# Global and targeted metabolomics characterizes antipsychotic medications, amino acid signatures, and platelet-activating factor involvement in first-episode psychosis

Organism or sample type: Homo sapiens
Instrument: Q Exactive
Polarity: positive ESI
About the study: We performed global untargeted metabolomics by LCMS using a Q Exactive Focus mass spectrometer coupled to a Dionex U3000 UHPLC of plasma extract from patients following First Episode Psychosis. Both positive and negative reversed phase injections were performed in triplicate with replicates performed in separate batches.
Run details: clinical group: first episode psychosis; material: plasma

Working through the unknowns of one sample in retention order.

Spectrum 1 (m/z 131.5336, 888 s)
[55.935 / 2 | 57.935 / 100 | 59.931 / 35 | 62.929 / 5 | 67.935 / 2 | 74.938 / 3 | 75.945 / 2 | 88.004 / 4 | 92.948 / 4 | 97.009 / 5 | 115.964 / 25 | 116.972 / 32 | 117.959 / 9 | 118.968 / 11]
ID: Likely inorganic or metal-containing ion.

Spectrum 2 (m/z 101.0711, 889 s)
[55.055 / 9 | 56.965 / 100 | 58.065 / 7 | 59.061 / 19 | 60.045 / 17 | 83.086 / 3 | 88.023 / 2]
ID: The ion is C4H9N2O+. Some main peaks are unassigned, so the spectrum may be mixed.

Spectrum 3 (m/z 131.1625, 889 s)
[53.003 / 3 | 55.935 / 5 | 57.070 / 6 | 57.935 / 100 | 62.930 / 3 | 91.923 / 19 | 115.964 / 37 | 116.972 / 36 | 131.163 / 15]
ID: Likely inorganic or metal-containing ion.

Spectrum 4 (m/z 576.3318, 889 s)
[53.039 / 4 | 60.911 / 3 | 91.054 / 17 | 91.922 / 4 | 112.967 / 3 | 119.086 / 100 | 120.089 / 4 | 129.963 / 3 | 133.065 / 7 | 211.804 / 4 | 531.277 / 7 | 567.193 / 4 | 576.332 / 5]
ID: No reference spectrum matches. Formula candidates: C35H46NO6+ (score 0.49, explains 56%). Small ions: 119.086 C9H11+, 91.054 C7H7+. Possible markers: 91.054 (benzyl or tropylium).

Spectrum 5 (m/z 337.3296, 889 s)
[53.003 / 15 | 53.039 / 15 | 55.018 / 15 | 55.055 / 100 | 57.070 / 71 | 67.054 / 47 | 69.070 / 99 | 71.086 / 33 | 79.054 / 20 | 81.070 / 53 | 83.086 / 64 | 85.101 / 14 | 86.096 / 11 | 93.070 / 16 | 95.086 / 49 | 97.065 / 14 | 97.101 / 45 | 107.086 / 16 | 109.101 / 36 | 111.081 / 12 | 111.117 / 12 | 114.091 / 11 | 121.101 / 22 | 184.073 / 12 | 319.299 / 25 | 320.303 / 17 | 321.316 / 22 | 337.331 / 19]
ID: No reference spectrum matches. Formula: undetermined. Losses from the precursor: NH3 to 320.303. Small ions: 121.101 C9H13+, 114.091 C6H12NO+, 111.117 C8H15+, 111.081 C7H11O+, 109.101 C8H13+, 107.086 C8H11+, 97.101 C7H13+, 97.065 C6H9O+, 95.086 C7H11+, 93.070 C7H9+, 86.096 C5H12N+, 85.101 C6H13+, 83.086 C6H11+, 81.070 C6H9+, 79.054 C6H7+, 71.086 C5H11+, 69.070 C5H9+, 67.054 C5H7+, 57.070 C4H9+, 55.055 C4H7+, 55.018 C3H3O+, 53.039 C4H5+.

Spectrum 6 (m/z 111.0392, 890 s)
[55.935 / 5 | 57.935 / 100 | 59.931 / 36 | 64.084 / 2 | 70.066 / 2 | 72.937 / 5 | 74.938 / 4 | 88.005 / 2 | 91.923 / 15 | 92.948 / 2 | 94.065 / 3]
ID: Likely inorganic or metal-containing ion.

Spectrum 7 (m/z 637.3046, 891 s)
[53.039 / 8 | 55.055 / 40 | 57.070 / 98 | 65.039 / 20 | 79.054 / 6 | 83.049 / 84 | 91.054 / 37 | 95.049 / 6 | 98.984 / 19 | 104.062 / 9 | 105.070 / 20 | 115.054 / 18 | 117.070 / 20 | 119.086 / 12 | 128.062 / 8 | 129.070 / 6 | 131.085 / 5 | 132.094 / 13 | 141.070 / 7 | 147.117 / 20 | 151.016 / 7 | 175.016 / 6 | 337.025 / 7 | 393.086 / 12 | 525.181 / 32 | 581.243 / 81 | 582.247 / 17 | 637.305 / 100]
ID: Tentatively CC(C)(C)c1ccc(OP2(=O)OCC3(CO2)COP(=O)(Oc2ccc(C(C)(C)C)cc2C(C)(C)C)OC3)c(C(C)(C)C)c1 (C33H50O8P2, [M+H]+).
Chance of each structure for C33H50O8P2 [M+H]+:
  CC(C)(C)c1ccc(OP2(=O)OCC3(CO2)COP(=O)(Oc2ccc(C(C)(C)C)cc2C(C)(C)C)OC3)c(C(C)(C)C)c1, p=0.68
  other, p=0.32
Annotated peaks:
  m/z 53.039 C4H5+
  m/z 55.055 C4H7+
  m/z 57.070 C4H9+
  m/z 65.039 C5H5+
  m/z 79.054 C6H7+
  m/z 83.049 C5H7O+
  m/z 91.054 C7H7+
  m/z 95.049 C6H7O+
  m/z 98.984 H4O4P+
  m/z 105.070 C8H9+
  m/z 115.054 C9H7+
  m/z 117.070 C9H9+
  m/z 119.086 C9H11+
  m/z 129.070 C10H9+
  m/z 131.085 C10H11+
  m/z 132.094 C10H12+•
  m/z 141.070 C11H9+
  m/z 147.117 C11H15+
  m/z 151.016 C4H8O4P+
  m/z 175.016 C6H8O4P+
  m/z 337.025 C11H15O8P2+
  m/z 393.086 C15H23O8P2+
  m/z 525.181 C25H35O8P2+
  m/z 581.243 C29H43O8P2+ (loss of C4H8)
  m/z 637.305 C33H51O8P2+ precursor

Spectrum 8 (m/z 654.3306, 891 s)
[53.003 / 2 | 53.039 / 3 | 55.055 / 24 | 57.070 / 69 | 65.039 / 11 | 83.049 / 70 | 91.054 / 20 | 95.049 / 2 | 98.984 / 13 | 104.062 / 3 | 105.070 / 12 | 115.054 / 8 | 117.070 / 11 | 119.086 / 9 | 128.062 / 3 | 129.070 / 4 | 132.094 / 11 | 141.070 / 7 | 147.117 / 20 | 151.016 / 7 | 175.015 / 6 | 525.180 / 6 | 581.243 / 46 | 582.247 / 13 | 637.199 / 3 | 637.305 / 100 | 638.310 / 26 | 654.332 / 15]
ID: Tentatively CC(C)(C)c1ccc(OP2(=O)OCC3(CO2)COP(=O)(Oc2ccc(C(C)(C)C)cc2C(C)(C)C)OC3)c(C(C)(C)C)c1 (C33H50O8P2, [M+NH4]+).
Chance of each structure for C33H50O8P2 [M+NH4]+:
  CC(C)(C)c1ccc(OP2(=O)OCC3(CO2)COP(=O)(Oc2ccc(C(C)(C)C)cc2C(C)(C)C)OC3)c(C(C)(C)C)c1, p=0.65
  other, p=0.35
Annotated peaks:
  m/z 55.055 C4H7+
  m/z 57.070 C4H9+
  m/z 65.039 C5H5+
  m/z 83.049 C5H7O+
  m/z 91.054 C7H7+
  m/z 98.984 H4O4P+
  m/z 105.070 C8H9+
  m/z 115.054 C9H7+
  m/z 117.070 C9H9+
  m/z 119.086 C9H11+
  m/z 141.070 C11H9+
  m/z 147.117 C11H15+
  m/z 151.016 C4H8O4P+
  m/z 175.015 C6H8O4P+
  m/z 525.180 C25H35O8P2+
  m/z 581.243 C29H43O8P2+ (loss of C4H11N)
  m/z 637.305 C33H51O8P2+ (loss of NH3)
  m/z 654.332 C33H54NO8P2+ precursor

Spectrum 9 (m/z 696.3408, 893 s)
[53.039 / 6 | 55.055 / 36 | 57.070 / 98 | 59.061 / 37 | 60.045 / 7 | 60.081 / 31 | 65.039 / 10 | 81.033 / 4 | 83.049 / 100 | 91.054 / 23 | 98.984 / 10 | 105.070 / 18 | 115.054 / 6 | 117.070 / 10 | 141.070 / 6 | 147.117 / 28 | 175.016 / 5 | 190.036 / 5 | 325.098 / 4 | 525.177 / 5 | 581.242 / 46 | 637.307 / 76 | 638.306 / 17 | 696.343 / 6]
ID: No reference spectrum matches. Formula: undetermined. Small ions: 147.117 C11H15+, 141.070 C11H9+, 117.070 C9H9+, 115.054 C9H7+, 105.070 C8H9+, 91.054 C7H7+, 83.049 C5H7O+, 65.039 C5H5+, 60.081 C3H10N+, 60.045 C2H6NO+, 59.061 C2H7N2+, 57.070 C4H9+, 55.055 C4H7+, 53.039 C4H5+. Possible markers: 91.054 (benzyl or tropylium).

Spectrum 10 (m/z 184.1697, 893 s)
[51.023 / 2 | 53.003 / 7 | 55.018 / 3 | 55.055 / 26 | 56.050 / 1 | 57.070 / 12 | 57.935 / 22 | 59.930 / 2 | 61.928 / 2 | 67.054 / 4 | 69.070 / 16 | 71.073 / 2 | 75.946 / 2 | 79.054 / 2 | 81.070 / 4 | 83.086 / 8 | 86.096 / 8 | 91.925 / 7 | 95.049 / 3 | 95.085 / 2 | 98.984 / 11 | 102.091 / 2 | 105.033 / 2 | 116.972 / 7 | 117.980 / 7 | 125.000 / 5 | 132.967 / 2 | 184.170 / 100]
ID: Ion formula probably C11H22NO+.
Annotated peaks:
  m/z 51.023 C4H3+
  m/z 53.003 C3HO+
  m/z 55.018 C3H3O+
  m/z 55.055 C4H7+
  m/z 56.050 C3H6N+
  m/z 57.070 C4H9+
  m/z 67.054 C5H7+
  m/z 69.070 C5H9+
  m/z 79.054 C6H7+
  m/z 81.070 C6H9+
  m/z 83.086 C6H11+
  m/z 86.096 C5H12N+ (loss of C6H10O)
  m/z 95.049 C6H7O+ (loss of C5H15N)
  m/z 95.085 C7H11+ (loss of C4H11NO)
  m/z 102.091 C5H12NO+ (loss of C6H10)
  m/z 184.170 C11H22NO+ precursor

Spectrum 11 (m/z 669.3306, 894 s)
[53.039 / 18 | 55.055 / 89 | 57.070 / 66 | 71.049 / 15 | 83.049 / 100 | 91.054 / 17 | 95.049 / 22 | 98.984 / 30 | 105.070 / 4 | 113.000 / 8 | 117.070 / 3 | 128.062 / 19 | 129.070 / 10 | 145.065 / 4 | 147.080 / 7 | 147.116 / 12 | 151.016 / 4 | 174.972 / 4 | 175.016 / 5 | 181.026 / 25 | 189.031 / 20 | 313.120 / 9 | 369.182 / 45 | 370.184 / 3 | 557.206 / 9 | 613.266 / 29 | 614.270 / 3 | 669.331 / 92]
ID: Ion formula probably C34H55O9P2+.
Chance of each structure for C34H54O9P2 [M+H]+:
  COP(=O)(OCC1(CO)COP(=O)(Oc2ccc(C(C)(C)C)cc2C(C)(C)C)OC1)Oc1ccc(C(C)(C)C)cc1C(C)(C)C (in silico), p=0.17
  other, p=0.83
Annotated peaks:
  m/z 53.039 C4H5+
  m/z 55.055 C4H7+
  m/z 57.070 C4H9+
  m/z 71.049 C4H7O+
  m/z 83.049 C5H7O+
  m/z 91.054 C7H7+
  m/z 95.049 C6H7O+
  m/z 98.984 H4O4P+
  m/z 113.000 CH6O4P+
  m/z 128.062 C10H8+•
  m/z 129.070 C10H9+
  m/z 145.065 C10H9O+
  m/z 147.080 C10H11O+
  m/z 147.116 C11H15+
  m/z 175.016 C6H8O4P+
  m/z 181.026 C5H10O5P+
  m/z 189.031 C7H10O4P+
  m/z 313.120 C15H22O5P+
  m/z 369.182 C19H30O5P+
  m/z 557.206 C26H39O9P2+
  m/z 669.331 C34H55O9P2+ precursor

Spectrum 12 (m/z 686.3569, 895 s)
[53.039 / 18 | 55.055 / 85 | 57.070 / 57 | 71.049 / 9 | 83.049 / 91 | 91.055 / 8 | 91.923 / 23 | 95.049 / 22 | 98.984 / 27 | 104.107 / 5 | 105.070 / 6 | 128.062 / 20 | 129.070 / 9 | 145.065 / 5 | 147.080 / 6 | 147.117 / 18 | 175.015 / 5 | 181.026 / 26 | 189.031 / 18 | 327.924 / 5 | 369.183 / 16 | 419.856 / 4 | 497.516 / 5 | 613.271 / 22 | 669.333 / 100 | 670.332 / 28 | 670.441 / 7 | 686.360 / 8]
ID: Ion formula probably C34H58NO9P2+. This ion alone may not settle the call.
Annotated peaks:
  m/z 53.039 C4H5+
  m/z 55.055 C4H7+
  m/z 57.070 C4H9+
  m/z 71.049 C4H7O+
  m/z 83.049 C5H7O+
  m/z 91.055 C7H7+
  m/z 95.049 C6H7O+
  m/z 98.984 H4O4P+
  m/z 105.070 C8H9+
  m/z 129.070 C10H9+
  m/z 145.065 C10H9O+
  m/z 147.080 C10H11O+
  m/z 147.117 C11H15+
  m/z 175.015 C6H8O4P+
  m/z 181.026 C5H10O5P+
  m/z 189.031 C7H10O4P+
  m/z 369.183 C19H30O5P+
  m/z 613.271 C30H47O9P2+ (loss of C4H11N)
  m/z 669.333 C34H55O9P2+ (loss of NH3)
  m/z 686.360 C34H58NO9P2+ precursor

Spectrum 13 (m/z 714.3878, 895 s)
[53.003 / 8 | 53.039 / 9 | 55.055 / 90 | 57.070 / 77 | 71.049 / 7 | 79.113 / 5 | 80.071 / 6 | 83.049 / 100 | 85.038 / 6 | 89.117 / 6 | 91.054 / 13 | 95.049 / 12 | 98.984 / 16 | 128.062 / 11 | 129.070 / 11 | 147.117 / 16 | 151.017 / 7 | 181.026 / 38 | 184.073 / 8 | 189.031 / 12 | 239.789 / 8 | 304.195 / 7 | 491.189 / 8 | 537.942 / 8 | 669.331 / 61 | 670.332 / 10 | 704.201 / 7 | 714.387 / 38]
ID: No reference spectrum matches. Formula: undetermined. Losses from the precursor: C2H7N to 669.331. Small ions: 147.117 C11H15+, 129.070 C10H9+, 95.049 C6H7O+, 91.054 C7H7+, 83.049 C5H7O+, 71.049 C4H7O+, 57.070 C4H9+, 55.055 C4H7+, 53.039 C4H5+.

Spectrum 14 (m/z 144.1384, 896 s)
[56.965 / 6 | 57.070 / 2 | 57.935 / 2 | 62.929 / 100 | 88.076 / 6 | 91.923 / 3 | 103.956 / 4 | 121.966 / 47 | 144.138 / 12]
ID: Ion formula probably C8H18NO+. The call may need more than this one scan. Some main peaks are unassigned, so the spectrum may be mixed.

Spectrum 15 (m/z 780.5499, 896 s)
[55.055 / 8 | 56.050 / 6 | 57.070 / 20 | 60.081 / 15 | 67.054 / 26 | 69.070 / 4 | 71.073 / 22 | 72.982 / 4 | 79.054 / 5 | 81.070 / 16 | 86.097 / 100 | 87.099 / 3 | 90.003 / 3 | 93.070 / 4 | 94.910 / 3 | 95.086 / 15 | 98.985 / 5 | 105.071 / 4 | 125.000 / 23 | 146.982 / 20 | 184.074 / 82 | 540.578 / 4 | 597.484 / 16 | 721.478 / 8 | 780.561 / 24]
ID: Tentatively the lipid PC 36:5 (C44H78NO8P, [M+H]+).
Annotated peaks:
  m/z 55.055 C4H7+
  m/z 56.050 C3H6N+
  m/z 57.070 C4H9+
  m/z 60.081 C3H10N+
  m/z 67.054 C5H7+
  m/z 79.054 C6H7+
  m/z 81.070 C6H9+
  m/z 86.097 C5H12N+
  m/z 93.070 C7H9+
  m/z 95.086 C7H11+
  m/z 98.985 H4O4P+
  m/z 125.000 C2H6O4P+
  m/z 184.074 C5H15NO4P+
  m/z 597.484 C32H70O7P+
  m/z 721.478 C41H70O8P+ (loss of C3H9N)
  m/z 780.561 C44H79NO8P+ precursor

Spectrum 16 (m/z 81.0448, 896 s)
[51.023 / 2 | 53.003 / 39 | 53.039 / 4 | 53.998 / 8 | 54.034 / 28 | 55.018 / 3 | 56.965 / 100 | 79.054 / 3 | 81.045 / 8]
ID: Ion formula probably C4H5N2+. Some main peaks are unassigned, so the spectrum may be mixed.

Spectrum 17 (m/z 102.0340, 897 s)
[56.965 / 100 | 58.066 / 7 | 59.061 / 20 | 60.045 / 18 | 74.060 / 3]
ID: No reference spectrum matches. Formula: undetermined.

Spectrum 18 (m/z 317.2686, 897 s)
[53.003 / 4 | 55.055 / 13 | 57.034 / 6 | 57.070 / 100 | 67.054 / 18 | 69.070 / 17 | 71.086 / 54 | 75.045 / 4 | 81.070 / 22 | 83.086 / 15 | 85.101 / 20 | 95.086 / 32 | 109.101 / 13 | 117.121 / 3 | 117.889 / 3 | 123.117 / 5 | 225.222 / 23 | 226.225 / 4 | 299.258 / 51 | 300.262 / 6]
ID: Tentatively the lipid MG 15:0 (C18H36O4, [M+H]+).
Annotated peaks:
  m/z 53.003 C3HO+
  m/z 55.055 C4H7+
  m/z 57.034 C3H5O+
  m/z 57.070 C4H9+
  m/z 67.054 C5H7+
  m/z 69.070 C5H9+
  m/z 71.086 C5H11+
  m/z 81.070 C6H9+
  m/z 83.086 C6H11+
  m/z 85.101 C6H13+
  m/z 95.086 C7H11+
  m/z 109.101 C8H13+
  m/z 123.117 C9H15+
  m/z 225.222 C15H29O+ (loss of C3H8O3)
  m/z 299.258 C18H35O3+ (loss of H2O)

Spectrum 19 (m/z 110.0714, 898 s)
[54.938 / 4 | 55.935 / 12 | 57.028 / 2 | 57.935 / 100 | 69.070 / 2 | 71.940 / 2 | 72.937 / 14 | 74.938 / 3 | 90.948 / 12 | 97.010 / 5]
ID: Likely inorganic or metal-containing ion.
